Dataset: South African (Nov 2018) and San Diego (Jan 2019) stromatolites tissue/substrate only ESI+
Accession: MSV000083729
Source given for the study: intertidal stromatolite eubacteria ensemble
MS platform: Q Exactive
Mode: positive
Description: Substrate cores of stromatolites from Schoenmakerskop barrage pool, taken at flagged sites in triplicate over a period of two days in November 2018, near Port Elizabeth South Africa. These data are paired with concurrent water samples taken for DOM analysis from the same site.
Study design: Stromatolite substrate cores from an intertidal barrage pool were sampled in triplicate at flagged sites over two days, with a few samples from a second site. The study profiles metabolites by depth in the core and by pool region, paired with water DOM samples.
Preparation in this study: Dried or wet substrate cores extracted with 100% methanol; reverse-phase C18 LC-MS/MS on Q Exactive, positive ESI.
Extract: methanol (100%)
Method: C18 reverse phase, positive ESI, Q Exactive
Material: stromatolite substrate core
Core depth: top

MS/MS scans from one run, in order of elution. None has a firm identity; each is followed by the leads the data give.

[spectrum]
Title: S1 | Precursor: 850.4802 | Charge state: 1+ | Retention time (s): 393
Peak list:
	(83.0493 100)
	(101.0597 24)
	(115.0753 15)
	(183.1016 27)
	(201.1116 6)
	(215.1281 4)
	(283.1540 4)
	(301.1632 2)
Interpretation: By mass alone: 115.0753 C6H11O2+, 101.0597 C5H9O2+, 83.0493 C5H7O+.

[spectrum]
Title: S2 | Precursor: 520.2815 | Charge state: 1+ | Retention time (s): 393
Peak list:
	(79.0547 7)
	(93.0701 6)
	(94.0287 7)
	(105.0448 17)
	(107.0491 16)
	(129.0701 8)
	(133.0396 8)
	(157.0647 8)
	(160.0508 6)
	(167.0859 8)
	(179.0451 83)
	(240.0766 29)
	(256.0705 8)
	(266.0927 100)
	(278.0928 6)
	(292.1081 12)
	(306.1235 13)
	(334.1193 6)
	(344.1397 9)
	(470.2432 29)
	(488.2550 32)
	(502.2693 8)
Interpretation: Tentative composition C30H38N3O5+. Estimated probability 0.66.
Peaks: 502.2693: C30H36N3O4+ (H2O lost) | 488.2550: C29H34N3O4+ (CH4O lost) | 470.2432: C29H32N3O3+ (CH6O2 lost) | 344.1397: C21H18N3O2+ | 334.1193: C19H16N3O3+ | 306.1235: C18H16N3O2+ | 292.1081: C17H14N3O2+ | 278.0928: C16H12N3O2+ | 266.0927: C15H12N3O2+ | 240.0766: C13H10N3O2+ | 179.0451: C8H7N2O3+ | 167.0859: C13H11+ | 160.0508: C8H6N3O+ | 157.0647: C11H9O+ | 133.0396: C7H5N2O+ | 129.0701: C10H9+ | 107.0491: C7H7O+ | 105.0448: C6H5N2+ | 94.0287: C5H4NO+ | 93.0701: C7H9+ | 79.0547: C6H7+

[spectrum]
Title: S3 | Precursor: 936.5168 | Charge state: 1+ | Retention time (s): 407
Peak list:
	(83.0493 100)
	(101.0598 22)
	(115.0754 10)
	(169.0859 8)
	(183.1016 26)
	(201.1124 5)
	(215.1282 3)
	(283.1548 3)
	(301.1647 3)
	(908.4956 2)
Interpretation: By mass alone: 115.0754 C6H11O2+, 101.0598 C5H9O2+, 83.0493 C5H7O+.

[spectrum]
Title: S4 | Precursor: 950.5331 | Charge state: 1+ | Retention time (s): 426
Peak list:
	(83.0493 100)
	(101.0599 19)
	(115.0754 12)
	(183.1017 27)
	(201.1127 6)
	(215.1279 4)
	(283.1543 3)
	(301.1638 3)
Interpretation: By mass alone: 115.0754 C6H11O2+, 101.0599 C5H9O2+, 83.0493 C5H7O+.

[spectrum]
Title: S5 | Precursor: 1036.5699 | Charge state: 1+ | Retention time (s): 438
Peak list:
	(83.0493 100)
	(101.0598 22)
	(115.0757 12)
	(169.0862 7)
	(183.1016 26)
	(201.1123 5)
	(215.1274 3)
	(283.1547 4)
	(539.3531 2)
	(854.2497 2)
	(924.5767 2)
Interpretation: Tentative composition C50H86NO21+. Estimated probability 0.66.
Peaks: 283.1547: C15H23O5+ | 201.1123: C10H17O4+ | 183.1016: C10H15O3+ | 169.0862: C9H13O3+ | 115.0757: C6H11O2+ | 101.0598: C5H9O2+ | 83.0493: C5H7O+

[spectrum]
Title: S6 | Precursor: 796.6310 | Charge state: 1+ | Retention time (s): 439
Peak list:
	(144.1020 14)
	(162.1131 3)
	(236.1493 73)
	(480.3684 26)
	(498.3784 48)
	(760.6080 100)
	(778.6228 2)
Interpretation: Losses from the precursor: 2 H2O to 760.6080. By mass alone: 144.1020 C7H14NO2+.

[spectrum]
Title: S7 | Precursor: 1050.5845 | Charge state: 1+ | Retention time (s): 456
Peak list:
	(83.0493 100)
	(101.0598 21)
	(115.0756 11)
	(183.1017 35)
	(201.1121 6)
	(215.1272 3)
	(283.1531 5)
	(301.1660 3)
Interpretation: By mass alone: 115.0756 C6H11O2+, 101.0598 C5H9O2+, 83.0493 C5H7O+.

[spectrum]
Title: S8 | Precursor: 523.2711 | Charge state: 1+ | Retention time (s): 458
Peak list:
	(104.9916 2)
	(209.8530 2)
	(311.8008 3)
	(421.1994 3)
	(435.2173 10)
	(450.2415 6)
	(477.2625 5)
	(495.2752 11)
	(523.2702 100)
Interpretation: Losses from the precursor: CO to 495.2752. Candidate ion formulas, none certain: C31H39O7+ (score 0.49, explains 73%).
